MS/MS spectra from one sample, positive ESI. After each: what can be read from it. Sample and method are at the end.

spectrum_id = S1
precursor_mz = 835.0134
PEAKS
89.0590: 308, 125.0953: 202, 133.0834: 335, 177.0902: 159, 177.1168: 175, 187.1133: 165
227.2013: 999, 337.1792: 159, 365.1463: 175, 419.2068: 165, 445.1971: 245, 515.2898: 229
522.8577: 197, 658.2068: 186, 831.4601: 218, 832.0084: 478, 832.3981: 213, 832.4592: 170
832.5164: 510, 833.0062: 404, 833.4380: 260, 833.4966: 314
Low-mass fragments fit 89.0590 C4H9O2+. Commonly read as 89.0590 (polyethylene glycol unit), though other structures fit. No confident formula. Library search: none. RT = 340 s

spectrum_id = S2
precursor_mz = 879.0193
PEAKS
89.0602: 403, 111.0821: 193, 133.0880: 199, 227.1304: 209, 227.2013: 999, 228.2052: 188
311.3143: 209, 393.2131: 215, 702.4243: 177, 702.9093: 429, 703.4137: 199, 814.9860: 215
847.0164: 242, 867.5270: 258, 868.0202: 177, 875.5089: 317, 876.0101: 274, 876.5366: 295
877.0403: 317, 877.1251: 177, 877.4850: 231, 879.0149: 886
Low-mass fragments fit 89.0602 C4H9O2+. Commonly read as 89.0602 (polyethylene glycol unit), though other structures fit. No confident formula. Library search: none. RT = 340 s

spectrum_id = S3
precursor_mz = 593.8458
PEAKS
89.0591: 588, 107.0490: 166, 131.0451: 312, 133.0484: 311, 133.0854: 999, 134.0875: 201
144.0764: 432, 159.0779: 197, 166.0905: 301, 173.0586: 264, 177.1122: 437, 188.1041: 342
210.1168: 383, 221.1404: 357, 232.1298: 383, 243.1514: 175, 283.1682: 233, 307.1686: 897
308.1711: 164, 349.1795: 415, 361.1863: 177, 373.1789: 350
Low-mass fragments fit 144.0764 C5H10N3O2+, 107.0490 C7H7O+, 89.0591 C4H9O2+. Commonly read as 89.0591 (polyethylene glycol unit), though other structures fit. No confident formula. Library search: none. RT = 208 s

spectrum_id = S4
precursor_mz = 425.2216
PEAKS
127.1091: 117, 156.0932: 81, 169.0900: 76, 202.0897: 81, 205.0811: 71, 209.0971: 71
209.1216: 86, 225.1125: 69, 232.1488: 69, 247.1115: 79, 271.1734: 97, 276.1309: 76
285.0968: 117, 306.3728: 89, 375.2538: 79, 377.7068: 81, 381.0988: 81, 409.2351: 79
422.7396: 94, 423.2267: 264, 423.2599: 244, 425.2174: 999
No confident formula. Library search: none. RT = 254 s

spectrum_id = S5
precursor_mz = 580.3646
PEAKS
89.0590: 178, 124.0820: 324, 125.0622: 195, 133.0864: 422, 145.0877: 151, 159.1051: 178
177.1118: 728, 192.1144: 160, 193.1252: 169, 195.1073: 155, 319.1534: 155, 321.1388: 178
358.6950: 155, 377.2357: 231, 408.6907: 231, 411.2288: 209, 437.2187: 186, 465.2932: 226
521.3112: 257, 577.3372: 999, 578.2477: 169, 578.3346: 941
Low-mass fragments fit 133.0864 C6H13O3+, 89.0590 C4H9O2+. Commonly read as 133.0864 (polyethylene glycol unit), 89.0590 (polyethylene glycol unit), though other structures fit. No confident formula. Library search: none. RT = 250 s
